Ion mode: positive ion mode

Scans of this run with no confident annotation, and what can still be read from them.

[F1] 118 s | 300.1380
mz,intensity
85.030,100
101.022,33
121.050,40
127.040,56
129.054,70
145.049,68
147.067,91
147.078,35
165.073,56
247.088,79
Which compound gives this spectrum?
Fragments with one fitting formula: 85.030 C4H5O2+. Formula: undetermined. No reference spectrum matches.

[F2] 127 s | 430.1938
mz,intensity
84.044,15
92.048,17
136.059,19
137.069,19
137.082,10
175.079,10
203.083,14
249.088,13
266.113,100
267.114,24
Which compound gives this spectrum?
Formula: undetermined. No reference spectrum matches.

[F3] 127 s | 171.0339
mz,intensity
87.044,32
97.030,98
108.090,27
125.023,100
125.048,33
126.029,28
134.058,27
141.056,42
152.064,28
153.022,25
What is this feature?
Neutral losses: H2O to 153.022. Formula: undetermined. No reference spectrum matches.
